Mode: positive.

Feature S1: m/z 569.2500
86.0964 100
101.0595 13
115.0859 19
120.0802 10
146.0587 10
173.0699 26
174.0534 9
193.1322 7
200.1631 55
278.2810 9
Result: By mass alone: 120.0802 C8H10N+, 115.0859 C5H11N2O+, 101.0595 C5H9O2+, 86.0964 C5H12N+. No formula scored well. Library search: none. RT = 14.3 min

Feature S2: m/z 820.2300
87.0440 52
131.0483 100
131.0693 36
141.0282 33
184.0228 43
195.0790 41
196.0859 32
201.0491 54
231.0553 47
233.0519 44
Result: By mass alone: 141.0282 C5H5N2O3+, 131.0693 C6H11O3+, 87.0440 C4H7O2+. No formula scored well. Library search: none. RT = 14.3 min

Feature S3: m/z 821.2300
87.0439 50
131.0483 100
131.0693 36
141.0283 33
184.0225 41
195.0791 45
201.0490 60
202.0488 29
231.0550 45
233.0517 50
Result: By mass alone: 141.0283 C5H5N2O3+, 131.0693 C6H11O3+, 87.0439 C4H7O2+. No formula scored well. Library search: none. RT = 14.3 min

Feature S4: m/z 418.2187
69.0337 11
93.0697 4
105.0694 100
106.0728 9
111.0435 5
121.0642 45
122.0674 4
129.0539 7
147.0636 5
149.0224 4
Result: Best ion formula, uncertain: C23H32NO6+. Confidence 0.67. RT = 14.3 min.
Assigned peaks: 69.0337 = C4H5O+; 93.0697 = C7H9+; 105.0694 = C8H9+; 111.0435 = C6H7O2+; 121.0642 = C8H9O+; 129.0539 = C6H9O3+; 147.0636 = C6H11O4+

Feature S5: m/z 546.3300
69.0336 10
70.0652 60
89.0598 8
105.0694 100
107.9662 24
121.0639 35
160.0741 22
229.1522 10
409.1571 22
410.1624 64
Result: By mass alone: 121.0639 C8H9O+, 105.0694 C8H9+, 89.0598 C4H9O2+, 70.0652 C4H8N+, 69.0336 C4H5O+. No formula scored well. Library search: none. RT = 14.3 min

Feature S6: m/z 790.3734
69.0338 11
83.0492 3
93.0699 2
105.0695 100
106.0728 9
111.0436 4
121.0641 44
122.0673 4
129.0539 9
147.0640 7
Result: Ion C44H56NO12+, likely [2M+NH4]+ of C22H26O6; structure open. Another ion of the same compound would help confirm this. Confidence 0.85. RT = 14.3 min.
Assigned peaks: 69.0338 = C4H5O+; 105.0695 = C8H9+; 111.0436 = C6H7O2+; 121.0641 = C8H9O+; 129.0539 = C6H9O3+; 147.0640 = C6H11O4+

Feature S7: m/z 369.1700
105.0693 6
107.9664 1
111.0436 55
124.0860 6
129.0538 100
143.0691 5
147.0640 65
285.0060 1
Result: By mass alone: 129.0538 C6H9O3+, 124.0860 C6H10N3+, 111.0436 C6H7O2+, 105.0693 C8H9+. Tentative formulas, best first: C19H29O5S+, score 0.28. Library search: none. RT = 14.3 min

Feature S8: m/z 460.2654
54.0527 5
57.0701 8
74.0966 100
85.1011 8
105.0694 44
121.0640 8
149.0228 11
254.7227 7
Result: Tentative formulas, best first: C26H38NO6+, score 0.67. Under C26H38NO6+: main product ions: 149.0228 C8H5O3+, 121.0640 C8H9O+, 105.0694 C8H9+, 85.1011 C6H13+, 74.0966 C4H12N+, 57.0701 C4H9+. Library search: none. RT = 14.3 min

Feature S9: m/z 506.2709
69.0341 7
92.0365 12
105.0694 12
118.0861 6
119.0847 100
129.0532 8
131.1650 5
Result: Ion C27H40NO8+, likely [M+NH4]+ of C27H36O8; structure open. Confidence 0.78. RT = 14.3 min.
Assigned peaks: 69.0341 = C4H5O+; 105.0694 = C8H9+; 119.0847 = C9H11+; 129.0532 = C6H9O3+

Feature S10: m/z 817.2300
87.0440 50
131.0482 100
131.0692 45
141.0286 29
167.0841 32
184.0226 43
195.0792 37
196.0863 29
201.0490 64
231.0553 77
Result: By mass alone: 141.0286 C5H5N2O3+, 87.0440 C4H7O2+. No formula scored well. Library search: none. RT = 14.4 min

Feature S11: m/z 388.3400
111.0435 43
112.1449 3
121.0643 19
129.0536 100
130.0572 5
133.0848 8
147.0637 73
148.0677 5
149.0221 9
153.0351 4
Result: [M+NH4]+ of C22H42O4, probably Di(2-ethylhexyl) adipate, CCCCC(CC)COC(=O)CCCCC(=O)OCC(CC)CCCC. Class: Fatty Acyls. Confidence 0.89. RT = 14.4 min.
Assigned peaks: 111.0435 = C6H7O2+; 121.0643 = C8H9O+; 129.0536 = C6H9O3+; 147.0637 = C6H11O4+
Chance of each structure for C22H42O4 [M+NH4]+: Di(2-ethylhexyl) adipate, CCCCC(CC)COC(=O)CCCCC(=O)OCC(CC)CCCC (0.89); other (0.11)

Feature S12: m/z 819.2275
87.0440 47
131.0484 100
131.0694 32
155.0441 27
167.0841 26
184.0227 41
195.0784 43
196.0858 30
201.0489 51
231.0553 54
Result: By mass alone: 155.0441 C6H7N2O3+, 131.0694 C6H11O3+, 87.0440 C4H7O2+. No formula scored well. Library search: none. RT = 14.4 min

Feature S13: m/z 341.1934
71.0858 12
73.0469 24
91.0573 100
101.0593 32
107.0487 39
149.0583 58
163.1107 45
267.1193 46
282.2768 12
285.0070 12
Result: Ion C18H29O6+, likely [M+H]+ of C18H28O6; structure open. Confidence 0.75. RT = 14.5 min.
Assigned peaks: 71.0858 = C5H11+; 101.0593 = C5H9O2+; 107.0487 = C7H7O+; 149.0583 = C9H9O2+ loss of C9H20O4; 163.1107 = C11H15O+ loss of C7H14O5
Chance of each structure for C18H28O6 [M+H]+: CC(C)(C)c1cc(CCC(=O)OCC(CO)(CO)CO)ccc1O (in silico) (0.16); other (0.84)

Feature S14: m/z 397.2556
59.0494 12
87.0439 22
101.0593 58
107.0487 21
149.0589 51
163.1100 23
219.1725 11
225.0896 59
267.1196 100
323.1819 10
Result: Composition C22H37O6+; not identified further. Confidence 0.99. RT = 14.5 min.
Assigned peaks: 59.0494 = C3H7O+; 87.0439 = C4H7O2+; 101.0593 = C5H9O2+; 107.0487 = C7H7O+; 149.0589 = C9H9O2+; 163.1100 = C11H15O+; 219.1725 = C15H23O+ loss of C7H14O5

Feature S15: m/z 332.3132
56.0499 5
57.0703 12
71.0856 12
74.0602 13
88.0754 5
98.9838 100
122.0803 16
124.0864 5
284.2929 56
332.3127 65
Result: Composition C19H42NO3+; not identified further. Class: Organonitrogen compounds. A better scan would help confirm this. Confidence 0.95. RT = 14.5 min.
Assigned peaks: 56.0499 = C3H6N+; 57.0703 = C4H9+; 71.0856 = C5H11+; 74.0602 = C3H8NO+; 88.0754 = C4H10NO+; 122.0803 = C4H12NO3+; 284.2929 = C18H38NO+ loss of CH4O2; 332.3127 = C19H42NO3+ (precursor)
Chance of each structure for C19H42NO3 [M]+: CCCCCCCCCCCCCCC[N+](O)(CCO)CCO (in silico) (0.13); other (0.87)

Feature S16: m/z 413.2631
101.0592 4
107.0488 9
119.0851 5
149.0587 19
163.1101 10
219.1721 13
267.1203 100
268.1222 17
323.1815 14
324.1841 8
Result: Best ion formula, uncertain: C24H38NaO4+. A better scan would help confirm this. Some main peaks are unassigned, so the spectrum may be mixed. RT = 14.5 min

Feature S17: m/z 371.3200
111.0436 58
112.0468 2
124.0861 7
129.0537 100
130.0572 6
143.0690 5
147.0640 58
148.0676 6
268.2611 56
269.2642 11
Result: By mass alone: 129.0537 C6H9O3+, 124.0861 C6H10N3+, 111.0436 C6H7O2+. No formula scored well. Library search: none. RT = 14.6 min

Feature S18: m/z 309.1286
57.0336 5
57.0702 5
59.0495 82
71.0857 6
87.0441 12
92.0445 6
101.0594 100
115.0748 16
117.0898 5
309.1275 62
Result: Best ion formula, uncertain: C14H22NaO6+. The call may need more than this one scan. Confidence 0.62. RT = 14.6 min.
Assigned peaks: 57.0336 = C3H5O+; 57.0702 = C4H9+; 59.0495 = C3H7O+; 71.0857 = C5H11+; 87.0441 = C4H7O2+; 101.0594 = C5H9O2+; 115.0748 = C6H11O2+ loss of C8H11NaO4; 117.0898 = C6H13O2+ loss of C8H9NaO4; 309.1275 = C14H22NaO6+ (precursor)

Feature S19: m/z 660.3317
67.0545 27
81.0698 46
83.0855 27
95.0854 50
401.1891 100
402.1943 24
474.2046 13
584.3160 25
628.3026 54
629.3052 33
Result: By mass alone: 95.0854 C7H11+, 83.0855 C6H11+, 81.0698 C6H9+, 67.0545 C5H7+. No formula scored well. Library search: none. RT = 14.7 min

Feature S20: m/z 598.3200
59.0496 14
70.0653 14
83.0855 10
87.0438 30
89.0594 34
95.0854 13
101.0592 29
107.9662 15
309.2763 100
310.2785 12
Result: By mass alone: 101.0592 C5H9O2+, 95.0854 C7H11+, 89.0594 C4H9O2+, 87.0438 C4H7O2+, 83.0855 C6H11+, 70.0653 C4H8N+. Tentative formulas, best first: C27H52NO11S+, score 0.15; C30H48NO11+, score 0.08. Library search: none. RT = 14.7 min

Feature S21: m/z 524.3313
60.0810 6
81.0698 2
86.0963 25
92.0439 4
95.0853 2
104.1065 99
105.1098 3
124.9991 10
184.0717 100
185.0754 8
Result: Ion C25H51NO8P+, likely [M+H]+ of C25H50NO8P; structure open. Class: Glycerophospholipids. Confidence 0.98. RT = 14.8 min.
Assigned peaks: 60.0810 = C3H10N+; 86.0963 = C5H12N+; 104.1065 = C5H14NO+; 124.9991 = C2H6O4P+; 184.0717 = C5H15NO4P+

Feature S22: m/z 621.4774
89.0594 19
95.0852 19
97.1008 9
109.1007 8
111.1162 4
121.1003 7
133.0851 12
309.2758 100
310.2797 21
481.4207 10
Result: By mass alone: 133.0851 C6H13O3+, 121.1003 C9H13+, 109.1007 C8H13+, 97.1008 C7H13+, 95.0852 C7H11+, 89.0594 C4H9O2+. No formula scored well. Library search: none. RT = 14.9 min

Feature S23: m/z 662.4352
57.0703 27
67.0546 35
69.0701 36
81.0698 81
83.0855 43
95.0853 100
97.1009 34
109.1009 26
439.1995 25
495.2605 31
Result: Best ion formula, uncertain: C34H65NO9P+. Confidence 0.71. RT = 14.9 min.
Assigned peaks: 57.0703 = C4H9+; 67.0546 = C5H7+; 69.0701 = C5H9+; 81.0698 = C6H9+; 83.0855 = C6H11+; 95.0853 = C7H11+; 97.1009 = C7H13+; 109.1009 = C8H13+

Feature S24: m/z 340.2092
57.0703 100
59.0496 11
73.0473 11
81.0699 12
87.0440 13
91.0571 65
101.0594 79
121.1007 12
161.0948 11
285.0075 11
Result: Best ion formula, uncertain: C18H30NO5+. Confidence 0.77. RT = 14.9 min.
Assigned peaks: 57.0703 = C4H9+; 59.0496 = C3H7O+; 81.0699 = C6H9+; 87.0440 = C4H7O2+; 101.0594 = C5H9O2+; 121.1007 = C9H13+; 161.0948 = C11H13O+ loss of C7H17NO4

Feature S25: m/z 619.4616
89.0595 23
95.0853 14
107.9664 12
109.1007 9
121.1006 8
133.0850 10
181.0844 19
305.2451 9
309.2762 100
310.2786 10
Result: By mass alone: 133.0850 C6H13O3+, 121.1006 C9H13+, 109.1007 C8H13+, 95.0853 C7H11+, 89.0595 C4H9O2+. No formula scored well. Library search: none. RT = 14.9 min

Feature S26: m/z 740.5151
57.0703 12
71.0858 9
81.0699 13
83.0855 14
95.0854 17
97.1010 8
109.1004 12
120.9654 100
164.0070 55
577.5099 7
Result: Best ion formula, uncertain: C39H76NNaO8P+. Class: Glycerophospholipids. Confidence 0.81. RT = 15.0 min.
Assigned peaks: 57.0703 = C4H9+; 71.0858 = C5H11+; 81.0699 = C6H9+; 83.0855 = C6H11+; 95.0854 = C7H11+; 97.1010 = C7H13+; 109.1004 = C8H13+; 164.0070 = C2H8NNaO4P+

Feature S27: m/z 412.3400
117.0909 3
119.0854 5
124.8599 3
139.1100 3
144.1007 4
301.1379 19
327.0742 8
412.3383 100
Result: Best ion formula, uncertain: C24H46NO4+. Another ion of the same compound would help confirm this. RT = 15.1 min

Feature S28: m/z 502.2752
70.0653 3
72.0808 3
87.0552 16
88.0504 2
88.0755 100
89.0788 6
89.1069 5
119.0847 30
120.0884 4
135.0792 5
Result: By mass alone: 119.0847 C9H11+, 88.0755 C4H10NO+, 87.0552 C3H7N2O+. No formula scored well. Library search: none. RT = 15.1 min

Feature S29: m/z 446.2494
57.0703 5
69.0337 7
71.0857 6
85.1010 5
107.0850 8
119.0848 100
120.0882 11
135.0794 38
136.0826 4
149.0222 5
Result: Ion C25H36NO6+, likely [M+NH4]+ of C25H32O6; structure open. Confidence 0.88. RT = 15.2 min.
Assigned peaks: 57.0703 = C4H9+; 69.0337 = C4H5O+; 71.0857 = C5H11+; 85.1010 = C6H13+; 107.0850 = C8H11+; 119.0848 = C9H11+; 135.0794 = C9H11O+; 149.0222 = C8H5O3+
Chance of each structure for C25H32O6 [M+NH4]+: Cc1ccc(C2OC(C(O)CO)C3OC(c4ccc(C)c(C)c4)OC(C)C3O2)cc1C (0.13); Cc1ccc(C2OC3COC(c4ccc(C(C)C)cc4)OC3C(C(O)CO)O2)cc1C (0.09); Cc1ccc(C2OCC3OC(c4ccc(C(C)C)cc4)OC(C(O)CO)C3O2)cc1C (0.05); other (0.73)

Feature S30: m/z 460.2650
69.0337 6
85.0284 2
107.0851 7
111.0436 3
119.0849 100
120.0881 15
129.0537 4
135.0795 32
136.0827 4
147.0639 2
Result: By mass alone: 135.0795 C9H11O+, 119.0849 C9H11+, 107.0851 C8H11+, 69.0337 C4H5O+. No formula scored well. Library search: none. RT = 15.2 min

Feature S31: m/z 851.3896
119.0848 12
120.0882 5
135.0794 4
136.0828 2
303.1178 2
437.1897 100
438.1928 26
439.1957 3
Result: Best ion formula, uncertain: C48H60NaO12+. Confidence 0.73. RT = 15.2 min.
Assigned peaks: 119.0848 = C9H11+; 135.0794 = C9H11O+; 437.1897 = C24H30NaO6+

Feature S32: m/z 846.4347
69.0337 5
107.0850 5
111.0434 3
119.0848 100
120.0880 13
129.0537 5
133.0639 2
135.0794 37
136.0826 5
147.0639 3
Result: Best ion formula, uncertain: C48H64NO12+. Another ion of the same compound would help confirm this. Confidence 0.71. RT = 15.2 min.
Assigned peaks: 69.0337 = C4H5O+; 107.0850 = C8H11+; 119.0848 = C9H11+; 129.0537 = C6H9O3+; 135.0794 = C9H11O+

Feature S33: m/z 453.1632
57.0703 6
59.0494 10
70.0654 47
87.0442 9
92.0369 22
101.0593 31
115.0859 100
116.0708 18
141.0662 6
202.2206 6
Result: By mass alone: 115.0859 C5H11N2O+, 101.0593 C5H9O2+, 87.0442 C4H7O2+, 70.0654 C4H8N+, 59.0494 C3H7O+. Tentative formulas, best first: C19H30N2NaO7S+, score 0.40; C24H25N2O7+, score 0.11. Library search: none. RT = 15.2 min

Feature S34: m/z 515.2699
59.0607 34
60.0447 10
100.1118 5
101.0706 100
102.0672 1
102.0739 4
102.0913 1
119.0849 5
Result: By mass alone: 101.0706 C4H9N2O+, 100.1118 C6H14N+, 60.0447 C2H6NO+, 59.0607 C2H7N2+. No formula scored well. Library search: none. RT = 15.2 min

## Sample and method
Organism: Theonella swinhoei
Mass spectrometer: Q Exactive
Material: whole sponge extract
Strain: yellow chemotype
Title: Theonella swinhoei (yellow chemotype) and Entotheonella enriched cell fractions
